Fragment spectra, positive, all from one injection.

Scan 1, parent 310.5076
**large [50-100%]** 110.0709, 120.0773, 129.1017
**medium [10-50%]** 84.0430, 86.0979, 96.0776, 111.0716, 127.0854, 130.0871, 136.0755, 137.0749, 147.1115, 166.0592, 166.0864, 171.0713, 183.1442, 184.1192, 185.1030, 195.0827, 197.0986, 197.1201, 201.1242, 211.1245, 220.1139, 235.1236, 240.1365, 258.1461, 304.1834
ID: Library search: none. Formula: undetermined. RT 3.0 min.

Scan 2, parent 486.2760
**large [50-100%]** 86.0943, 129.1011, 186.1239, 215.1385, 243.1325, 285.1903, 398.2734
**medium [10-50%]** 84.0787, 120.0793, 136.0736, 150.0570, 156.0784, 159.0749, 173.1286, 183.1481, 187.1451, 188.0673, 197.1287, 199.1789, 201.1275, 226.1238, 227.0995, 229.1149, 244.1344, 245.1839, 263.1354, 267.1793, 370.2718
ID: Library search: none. Formula: undetermined. By mass alone: 159.0749 C6H11N2O3+, 129.1011 C6H13N2O+, 120.0793 C8H10N+. RT 3.7 min.

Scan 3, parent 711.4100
**large [50-100%]** 249.1564, 277.1540
**medium [10-50%]** 120.0793 [C8H10N+], 136.0736 [C6H8N4+•], 166.0823, 213.1639, 214.1141, 250.1614, 270.1776 [C11H22N6O2+•], 279.1679 [C15H23N2O3+], 287.1416 [C21H19O+], 317.2178, 318.1447, 334.1694 [C12H24N5O6+], 336.1936 [C22H26NO2+], 355.2732 [C23H35N2O+], 376.2254 [C25H30NO2+], 405.2564, 433.2463 [C27H33N2O3+], 435.2561 [C22H35N4O5+], 445.2974 [C21H41N4O6+], 447.2639 [C19H37N5O7+•], 518.3345 [C32H44N3O3+], 546.3289 [C33H44N3O4+], 711.4001 [precursor]
**small [0-10%]** 91.0537 [C7H7+], 345.2132, 382.1888 [C25H24N3O+]
ID: C37H55N6O8+; most likely C37H54N6O8 as [M+H]+. No structure assigned. Class: Carboxylic acids and derivatives. RT 4.5 min.

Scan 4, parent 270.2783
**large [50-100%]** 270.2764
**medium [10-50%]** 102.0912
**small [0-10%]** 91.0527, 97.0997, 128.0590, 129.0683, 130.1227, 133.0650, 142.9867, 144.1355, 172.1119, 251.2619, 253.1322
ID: C17H36NO+; most likely C17H35NO as [M+H]+. No structure assigned. RT 8.5 min.

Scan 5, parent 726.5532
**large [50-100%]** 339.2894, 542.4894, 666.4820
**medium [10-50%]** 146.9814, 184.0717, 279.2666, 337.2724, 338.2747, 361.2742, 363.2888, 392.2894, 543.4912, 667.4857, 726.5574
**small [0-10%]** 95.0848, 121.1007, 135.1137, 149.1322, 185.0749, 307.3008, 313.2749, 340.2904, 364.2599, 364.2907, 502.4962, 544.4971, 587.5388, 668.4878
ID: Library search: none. Formula: undetermined. By mass alone: 121.1007 C9H13+, 95.0848 C7H11+. RT 8.9 min.

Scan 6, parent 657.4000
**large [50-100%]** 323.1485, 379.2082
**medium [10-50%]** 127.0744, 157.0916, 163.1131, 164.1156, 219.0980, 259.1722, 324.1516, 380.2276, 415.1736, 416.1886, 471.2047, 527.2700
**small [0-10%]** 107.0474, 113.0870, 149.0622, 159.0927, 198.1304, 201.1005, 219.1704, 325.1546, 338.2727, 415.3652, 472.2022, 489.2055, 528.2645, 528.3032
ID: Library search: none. Formula: undetermined. By mass alone: 127.0744 C7H11O2+. RT 9.1 min.

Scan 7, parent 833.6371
**large [50-100%]** 184.0739
**medium [10-50%]** 185.0736, 361.2699 [C23H37O3+]
**small [0-10%]** 146.9785, 474.3724, 651.5251, 691.6166, 766.5837, 775.5123, 776.5356, 829.6971, 830.6837
ID: Likely the lipid PS O-39:2 (C45H86NO9P, [M+NH4]+). RT 10.6 min.

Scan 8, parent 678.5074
**large [50-100%]** 184.0741
**medium [10-50%]** 678.5001 [precursor]
**small [0-10%]** 98.0662, 124.9996 [C2H6O4P+], 165.0862, 177.0838, 179.1030, 220.2136, 231.2052, 246.2287, 249.2032, 264.2656, 291.1116 [C16H20O3P+], 361.3183, 367.1831, 379.2837, 392.1837, 420.3342, 468.3047 [C22H47NO7P+], 495.2728, 527.3226, 547.3495, 560.4567, 565.3607, 597.9398, 607.4064, 608.3751, 674.5493
ID: A weak lead: PC 28:0, C36H72NO8P, [M+H]+. RT 12.0 min.

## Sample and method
Organism or sample type: Homo sapiens
Acquired on: maXis
Material: sputum
Extract: ethyl acetate and methanol
Method: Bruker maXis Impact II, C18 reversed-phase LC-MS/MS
Clinical group: cystic fibrosis
Study: Longitudinal CF Sputum Samples
